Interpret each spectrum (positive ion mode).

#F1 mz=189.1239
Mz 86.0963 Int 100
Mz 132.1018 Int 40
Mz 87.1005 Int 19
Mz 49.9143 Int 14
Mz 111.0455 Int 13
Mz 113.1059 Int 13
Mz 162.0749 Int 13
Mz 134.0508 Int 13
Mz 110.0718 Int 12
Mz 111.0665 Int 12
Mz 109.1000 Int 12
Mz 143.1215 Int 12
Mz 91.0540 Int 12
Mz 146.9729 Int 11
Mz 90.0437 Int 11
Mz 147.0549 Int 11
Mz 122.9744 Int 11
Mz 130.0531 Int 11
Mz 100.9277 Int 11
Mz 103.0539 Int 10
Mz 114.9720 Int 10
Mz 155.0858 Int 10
C8H17N2O3+; most likely C8H16N2O3 as [M+H]+. No structure assigned. tR 0.6 min.

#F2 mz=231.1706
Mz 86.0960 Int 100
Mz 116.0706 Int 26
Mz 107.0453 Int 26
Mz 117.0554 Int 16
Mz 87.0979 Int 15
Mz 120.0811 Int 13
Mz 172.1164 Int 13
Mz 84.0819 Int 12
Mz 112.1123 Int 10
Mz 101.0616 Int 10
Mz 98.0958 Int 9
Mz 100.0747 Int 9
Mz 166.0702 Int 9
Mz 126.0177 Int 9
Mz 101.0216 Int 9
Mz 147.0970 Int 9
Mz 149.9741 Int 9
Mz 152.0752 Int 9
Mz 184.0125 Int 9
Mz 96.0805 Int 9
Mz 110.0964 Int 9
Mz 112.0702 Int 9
Best ion formula, uncertain: C11H23N2O3+. Class: Carboxylic acids and derivatives. tR 0.7 min.
Peaks: 120.0811 = C8H10N+; 117.0554 = C5H9O3+; 116.0706 = C5H10NO2+; 112.1123 = C7H14N+; 110.0964 = C7H12N+; 107.0453 = C2H7N2O3+; 100.0747 = C5H10NO+; 98.0958 = C6H12N+; 96.0805 = C6H10N+; 86.0960 = C5H12N+

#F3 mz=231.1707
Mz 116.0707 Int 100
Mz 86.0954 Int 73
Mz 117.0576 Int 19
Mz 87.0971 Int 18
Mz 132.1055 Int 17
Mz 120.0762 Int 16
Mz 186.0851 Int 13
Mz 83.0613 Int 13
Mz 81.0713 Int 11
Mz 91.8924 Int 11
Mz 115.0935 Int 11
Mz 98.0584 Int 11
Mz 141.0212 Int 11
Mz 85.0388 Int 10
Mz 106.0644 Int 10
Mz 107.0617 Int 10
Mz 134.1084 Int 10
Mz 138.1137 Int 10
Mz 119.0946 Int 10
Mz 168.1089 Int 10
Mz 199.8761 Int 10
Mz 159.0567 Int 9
C11H23N2O3+; most likely C11H22N2O3 as [M+H]+. No structure assigned. Class: Carboxylic acids and derivatives. tR 0.9 min.
Peaks: 134.1084 = C10H14+•; 117.0576 = C8H7N+•; 116.0707 = C5H10NO2+; 106.0644 = C7H8N+; 86.0954 = C5H12N+; 85.0388 = C3H5N2O+

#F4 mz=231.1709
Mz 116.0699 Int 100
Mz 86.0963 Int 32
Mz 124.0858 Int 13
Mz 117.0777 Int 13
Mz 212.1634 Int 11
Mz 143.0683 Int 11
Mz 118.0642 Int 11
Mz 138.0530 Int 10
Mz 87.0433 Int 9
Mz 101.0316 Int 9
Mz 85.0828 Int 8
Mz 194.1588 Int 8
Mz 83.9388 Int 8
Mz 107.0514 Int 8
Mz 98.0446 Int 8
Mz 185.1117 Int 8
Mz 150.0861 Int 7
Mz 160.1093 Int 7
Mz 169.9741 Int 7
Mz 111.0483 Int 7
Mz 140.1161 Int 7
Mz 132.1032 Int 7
C11H23N2O3+; most likely C11H22N2O3 as [M+H]+. No structure assigned. tR 0.9 min.
Peaks: 118.0642 = C8H8N+; 116.0699 = C5H10NO2+; 87.0433 = C4H7O2+; 86.0963 = C5H12N+

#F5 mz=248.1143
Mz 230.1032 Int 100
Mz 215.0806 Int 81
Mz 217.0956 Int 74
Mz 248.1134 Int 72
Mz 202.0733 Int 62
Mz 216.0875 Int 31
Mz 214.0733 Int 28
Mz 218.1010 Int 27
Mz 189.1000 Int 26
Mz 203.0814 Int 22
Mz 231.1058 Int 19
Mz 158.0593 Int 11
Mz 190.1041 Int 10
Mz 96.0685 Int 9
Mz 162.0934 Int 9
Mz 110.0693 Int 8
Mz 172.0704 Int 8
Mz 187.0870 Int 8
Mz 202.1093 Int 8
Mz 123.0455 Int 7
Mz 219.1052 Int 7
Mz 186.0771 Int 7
Best ion formula, uncertain: C11H14N5O2+. This scan alone may not settle the call. tR 0.9 min.
Peaks: 248.1134 = C11H14N5O2+ (precursor); 230.1032 = C11H12N5O+; 217.0956 = C10H11N5O+•; 216.0875 = C10H10N5O+; 215.0806 = C10H9N5O+•; 214.0733 = C10H8N5O+; 202.1093 = C10H12N5+; 189.1000 = C9H11N5+•; 186.0771 = C9H8N5+

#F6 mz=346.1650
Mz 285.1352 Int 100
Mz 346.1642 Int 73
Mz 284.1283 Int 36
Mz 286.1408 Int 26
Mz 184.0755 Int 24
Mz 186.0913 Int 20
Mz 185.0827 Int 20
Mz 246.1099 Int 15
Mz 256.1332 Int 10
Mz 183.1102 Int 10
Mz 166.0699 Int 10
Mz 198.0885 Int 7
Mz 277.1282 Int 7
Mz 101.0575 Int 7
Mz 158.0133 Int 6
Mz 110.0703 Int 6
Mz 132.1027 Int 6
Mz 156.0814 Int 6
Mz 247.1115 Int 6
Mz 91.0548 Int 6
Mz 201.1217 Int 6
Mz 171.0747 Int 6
Low-mass fragments fit 156.0814 C11H10N+, 132.1027 C6H14NO2+, 91.0548 C7H7+. No formula scored well. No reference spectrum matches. tR 1.0 min.

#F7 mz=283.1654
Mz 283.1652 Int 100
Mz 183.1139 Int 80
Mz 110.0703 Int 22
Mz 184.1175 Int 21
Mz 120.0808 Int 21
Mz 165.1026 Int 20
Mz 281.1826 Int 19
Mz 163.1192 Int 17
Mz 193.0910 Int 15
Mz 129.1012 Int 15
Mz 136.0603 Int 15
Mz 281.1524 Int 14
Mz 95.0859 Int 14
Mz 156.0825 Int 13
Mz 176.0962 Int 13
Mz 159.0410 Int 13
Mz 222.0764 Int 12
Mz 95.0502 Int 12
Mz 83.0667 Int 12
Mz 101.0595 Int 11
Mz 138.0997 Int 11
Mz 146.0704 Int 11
Low-mass fragments fit 146.0704 C8H8N3+, 120.0808 C8H10N+, 110.0703 C5H8N3+, 95.0859 C7H11+. Often a marker: 120.0808 (phenylalanine immonium), 110.0703 (histidine immonium); isomers are possible. No formula scored well. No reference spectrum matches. tR 1.0 min.

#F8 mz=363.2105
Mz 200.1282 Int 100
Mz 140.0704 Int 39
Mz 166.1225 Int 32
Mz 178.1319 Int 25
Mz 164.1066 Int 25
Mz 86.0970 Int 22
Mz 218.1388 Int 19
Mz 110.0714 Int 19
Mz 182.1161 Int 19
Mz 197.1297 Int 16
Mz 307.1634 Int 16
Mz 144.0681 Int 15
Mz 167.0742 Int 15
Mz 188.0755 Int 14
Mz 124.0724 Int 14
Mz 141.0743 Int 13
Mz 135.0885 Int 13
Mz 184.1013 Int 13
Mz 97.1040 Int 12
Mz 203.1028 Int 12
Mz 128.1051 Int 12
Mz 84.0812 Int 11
Low-mass fragments fit 86.0970 C5H12N+, 84.0812 C5H10N+. Often a marker: 86.0970 (leucine or isoleucine immonium); isomers are possible. No formula scored well. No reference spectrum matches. tR 1.1 min.

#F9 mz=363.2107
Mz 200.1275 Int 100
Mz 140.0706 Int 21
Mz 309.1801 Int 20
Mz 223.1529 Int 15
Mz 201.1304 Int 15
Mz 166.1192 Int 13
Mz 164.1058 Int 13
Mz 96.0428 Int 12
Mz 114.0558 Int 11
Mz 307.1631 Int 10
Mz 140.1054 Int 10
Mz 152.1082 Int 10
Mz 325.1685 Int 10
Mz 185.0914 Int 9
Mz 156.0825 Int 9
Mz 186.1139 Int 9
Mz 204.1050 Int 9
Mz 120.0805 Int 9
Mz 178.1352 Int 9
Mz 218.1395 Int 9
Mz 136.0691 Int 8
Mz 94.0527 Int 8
Precursor loses 3 H2O to 309.1801. Low-mass fragments fit 120.0805 C8H10N+, 114.0558 C5H8NO2+. No formula scored well. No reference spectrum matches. tR 1.1 min.

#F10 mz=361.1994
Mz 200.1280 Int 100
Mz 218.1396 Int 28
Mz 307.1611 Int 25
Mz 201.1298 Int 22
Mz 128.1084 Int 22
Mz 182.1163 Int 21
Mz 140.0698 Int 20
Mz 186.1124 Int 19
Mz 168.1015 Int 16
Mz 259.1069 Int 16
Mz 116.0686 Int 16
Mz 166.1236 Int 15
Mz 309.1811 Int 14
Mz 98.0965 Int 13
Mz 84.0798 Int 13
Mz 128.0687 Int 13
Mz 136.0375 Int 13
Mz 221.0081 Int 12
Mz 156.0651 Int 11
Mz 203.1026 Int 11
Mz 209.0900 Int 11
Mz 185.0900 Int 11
Low-mass fragments fit 98.0965 C6H12N+, 84.0798 C5H10N+. No formula scored well. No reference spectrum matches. tR 1.1 min.

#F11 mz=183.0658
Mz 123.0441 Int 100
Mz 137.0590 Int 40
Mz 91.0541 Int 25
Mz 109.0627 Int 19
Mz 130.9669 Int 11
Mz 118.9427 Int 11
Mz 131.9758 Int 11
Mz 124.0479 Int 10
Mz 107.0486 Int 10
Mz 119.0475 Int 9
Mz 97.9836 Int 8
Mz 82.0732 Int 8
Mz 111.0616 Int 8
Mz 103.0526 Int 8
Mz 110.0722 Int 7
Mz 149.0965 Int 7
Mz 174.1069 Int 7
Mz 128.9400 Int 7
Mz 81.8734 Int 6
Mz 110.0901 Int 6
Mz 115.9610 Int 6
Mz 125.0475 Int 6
C9H11O4+; most likely C9H10O4 as [M+H]+. No structure assigned. tR 1.1 min.
Peaks: 137.0590 = C8H9O2+; 123.0441 = C7H7O2+; 107.0486 = C7H7O+; 91.0541 = C7H7+

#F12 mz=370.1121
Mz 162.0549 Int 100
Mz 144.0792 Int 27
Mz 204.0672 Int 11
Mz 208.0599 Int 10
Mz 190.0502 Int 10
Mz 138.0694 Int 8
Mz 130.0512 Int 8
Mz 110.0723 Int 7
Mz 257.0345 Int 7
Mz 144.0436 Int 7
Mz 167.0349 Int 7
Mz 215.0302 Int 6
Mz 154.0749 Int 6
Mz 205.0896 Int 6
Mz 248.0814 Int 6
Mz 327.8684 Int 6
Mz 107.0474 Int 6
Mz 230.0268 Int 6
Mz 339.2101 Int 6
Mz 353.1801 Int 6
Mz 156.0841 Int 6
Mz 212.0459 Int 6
Best ion formula, uncertain: C16H20NO9+. This scan alone may not settle the call. tR 1.3 min.
Peaks: 208.0599 = C10H10NO4+; 190.0502 = C10H8NO3+; 162.0549 = C9H8NO2+; 144.0436 = C9H6NO+

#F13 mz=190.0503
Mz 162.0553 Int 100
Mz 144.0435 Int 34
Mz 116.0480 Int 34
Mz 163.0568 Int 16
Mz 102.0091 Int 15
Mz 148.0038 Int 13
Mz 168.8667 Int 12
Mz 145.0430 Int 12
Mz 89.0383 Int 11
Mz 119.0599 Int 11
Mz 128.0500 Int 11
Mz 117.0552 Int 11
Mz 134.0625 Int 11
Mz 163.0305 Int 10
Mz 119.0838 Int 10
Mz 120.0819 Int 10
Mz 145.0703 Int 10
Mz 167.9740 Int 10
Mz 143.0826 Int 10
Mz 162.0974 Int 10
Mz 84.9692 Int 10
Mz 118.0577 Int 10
C10H8NO3+; most likely C10H7NO3 as [M+H]+. No structure assigned. tR 1.3 min.

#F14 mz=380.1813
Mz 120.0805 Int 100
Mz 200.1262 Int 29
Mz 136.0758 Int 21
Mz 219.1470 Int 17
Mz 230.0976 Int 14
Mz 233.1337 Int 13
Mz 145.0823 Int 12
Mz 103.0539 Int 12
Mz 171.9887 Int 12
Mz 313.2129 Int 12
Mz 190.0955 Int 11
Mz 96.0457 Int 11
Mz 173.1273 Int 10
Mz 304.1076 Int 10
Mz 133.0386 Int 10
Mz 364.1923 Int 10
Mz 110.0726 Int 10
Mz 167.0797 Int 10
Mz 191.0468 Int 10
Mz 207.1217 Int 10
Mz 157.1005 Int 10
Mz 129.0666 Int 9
Low-mass fragments fit 157.1005 C12H13+, 136.0758 C8H10NO+, 120.0805 C8H10N+, 103.0539 C8H7+. Often a marker: 136.0758 (tyrosine immonium), 120.0805 (phenylalanine immonium); isomers are possible. No formula scored well. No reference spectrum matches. tR 1.3 min.

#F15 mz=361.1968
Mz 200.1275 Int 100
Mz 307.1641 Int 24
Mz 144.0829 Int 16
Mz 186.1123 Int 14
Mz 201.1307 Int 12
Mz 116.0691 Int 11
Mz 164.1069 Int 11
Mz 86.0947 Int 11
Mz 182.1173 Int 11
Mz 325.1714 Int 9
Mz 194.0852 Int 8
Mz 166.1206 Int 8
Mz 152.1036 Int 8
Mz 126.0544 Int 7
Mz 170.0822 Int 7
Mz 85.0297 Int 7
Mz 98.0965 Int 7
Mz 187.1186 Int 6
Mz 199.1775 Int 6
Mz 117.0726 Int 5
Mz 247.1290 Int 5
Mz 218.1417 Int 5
Precursor loses 3 H2O to 307.1641. Low-mass fragments fit 98.0965 C6H12N+. No formula scored well. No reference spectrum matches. tR 1.3 min.

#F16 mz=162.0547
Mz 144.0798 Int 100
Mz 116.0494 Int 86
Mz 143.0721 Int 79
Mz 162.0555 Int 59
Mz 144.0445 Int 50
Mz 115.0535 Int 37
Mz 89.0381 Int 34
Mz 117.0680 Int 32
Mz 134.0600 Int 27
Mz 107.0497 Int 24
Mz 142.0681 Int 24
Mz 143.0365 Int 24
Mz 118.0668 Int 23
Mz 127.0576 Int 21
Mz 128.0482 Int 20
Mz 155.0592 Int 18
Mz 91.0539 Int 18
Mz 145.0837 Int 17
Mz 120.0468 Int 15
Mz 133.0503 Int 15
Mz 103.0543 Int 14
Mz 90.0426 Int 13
C9H8NO2+; most likely C9H7NO2 as [M+H]+. No structure assigned. tR 1.5 min.

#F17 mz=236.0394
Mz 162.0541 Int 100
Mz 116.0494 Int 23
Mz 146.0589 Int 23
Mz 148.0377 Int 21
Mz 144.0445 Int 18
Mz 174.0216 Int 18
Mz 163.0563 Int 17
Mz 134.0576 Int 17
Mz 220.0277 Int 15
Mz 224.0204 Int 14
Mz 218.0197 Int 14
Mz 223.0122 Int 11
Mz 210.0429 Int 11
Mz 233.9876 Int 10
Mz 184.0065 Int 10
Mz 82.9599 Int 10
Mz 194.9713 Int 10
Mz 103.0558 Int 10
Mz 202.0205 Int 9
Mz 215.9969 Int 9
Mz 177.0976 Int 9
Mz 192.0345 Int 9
Low-mass fragments fit 116.0494 C8H6N+. No formula scored well. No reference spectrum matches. tR 1.5 min.

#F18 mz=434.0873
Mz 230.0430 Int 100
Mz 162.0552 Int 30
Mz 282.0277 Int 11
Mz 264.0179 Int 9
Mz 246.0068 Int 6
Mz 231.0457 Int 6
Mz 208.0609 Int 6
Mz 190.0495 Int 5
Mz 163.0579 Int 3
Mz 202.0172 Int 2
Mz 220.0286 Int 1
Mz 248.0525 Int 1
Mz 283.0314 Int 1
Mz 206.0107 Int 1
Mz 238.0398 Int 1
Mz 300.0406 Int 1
Tentative formulas, best first: C18H21NNaO8S+ (100% of fragment height). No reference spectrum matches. tR 1.6 min.

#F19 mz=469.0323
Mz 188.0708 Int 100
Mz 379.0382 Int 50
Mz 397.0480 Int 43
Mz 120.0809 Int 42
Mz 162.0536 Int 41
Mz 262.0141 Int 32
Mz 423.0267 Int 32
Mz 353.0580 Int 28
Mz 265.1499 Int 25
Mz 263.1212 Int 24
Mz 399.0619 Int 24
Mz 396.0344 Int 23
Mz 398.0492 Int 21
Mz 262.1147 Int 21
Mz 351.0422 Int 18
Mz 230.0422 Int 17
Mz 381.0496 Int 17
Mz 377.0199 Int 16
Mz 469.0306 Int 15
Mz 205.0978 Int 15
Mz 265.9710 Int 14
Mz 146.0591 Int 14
Precursor loses CH2O2 to 423.0267. Low-mass fragments fit 120.0809 C8H10N+. Often a marker: 120.0809 (phenylalanine immonium); isomers are possible. No formula scored well. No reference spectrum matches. tR 1.6 min.

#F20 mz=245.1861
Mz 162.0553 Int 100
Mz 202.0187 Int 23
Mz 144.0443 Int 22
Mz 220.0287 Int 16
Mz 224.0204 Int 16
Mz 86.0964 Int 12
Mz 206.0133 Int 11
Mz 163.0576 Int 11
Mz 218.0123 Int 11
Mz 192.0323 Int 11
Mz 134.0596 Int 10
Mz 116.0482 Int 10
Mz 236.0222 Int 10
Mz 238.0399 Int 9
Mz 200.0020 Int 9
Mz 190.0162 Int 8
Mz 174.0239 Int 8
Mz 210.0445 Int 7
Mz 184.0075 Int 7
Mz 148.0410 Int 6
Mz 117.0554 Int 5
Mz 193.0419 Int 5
Low-mass fragments fit 117.0554 C5H9O3+, 86.0964 C5H12N+. No formula scored well. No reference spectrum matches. tR 1.7 min.

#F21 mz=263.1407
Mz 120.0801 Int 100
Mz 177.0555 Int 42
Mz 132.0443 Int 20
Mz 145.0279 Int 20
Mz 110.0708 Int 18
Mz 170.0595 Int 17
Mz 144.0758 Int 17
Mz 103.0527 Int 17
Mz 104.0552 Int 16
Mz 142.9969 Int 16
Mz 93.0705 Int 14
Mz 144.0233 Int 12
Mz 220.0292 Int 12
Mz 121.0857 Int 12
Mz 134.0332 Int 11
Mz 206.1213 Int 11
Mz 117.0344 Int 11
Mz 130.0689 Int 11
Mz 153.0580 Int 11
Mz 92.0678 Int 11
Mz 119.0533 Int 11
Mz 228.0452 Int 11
Best ion formula, uncertain: C14H19N2O3+. This scan alone may not settle the call. tR 1.9 min.
Peaks: 177.0555 = C10H9O3+; 170.0595 = C11H8NO+; 153.0580 = C11H7N+•; 145.0279 = C9H5O2+; 132.0443 = C8H6NO+; 120.0801 = C8H10N+; 117.0344 = C8H5O+; 93.0705 = C7H9+

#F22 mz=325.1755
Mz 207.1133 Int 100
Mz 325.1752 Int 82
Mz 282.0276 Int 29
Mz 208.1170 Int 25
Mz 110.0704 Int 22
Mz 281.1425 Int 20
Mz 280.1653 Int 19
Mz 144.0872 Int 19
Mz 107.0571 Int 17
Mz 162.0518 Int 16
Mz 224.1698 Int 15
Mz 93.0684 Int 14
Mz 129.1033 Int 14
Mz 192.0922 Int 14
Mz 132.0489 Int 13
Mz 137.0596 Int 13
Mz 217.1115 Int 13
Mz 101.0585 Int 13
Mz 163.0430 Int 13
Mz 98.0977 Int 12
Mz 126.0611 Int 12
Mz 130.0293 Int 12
Best ion formula, uncertain: C16H25N2O5+. This scan alone may not settle the call. tR 1.9 min.

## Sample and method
Source: Mus musculus
MS platform: maXis
Time: day after treatment: d15
Treatment stage: Post-treatment
Treatment: drinking water only (control)
Material: feces
Method: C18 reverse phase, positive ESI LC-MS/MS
Keywords: Metabolomics
Repository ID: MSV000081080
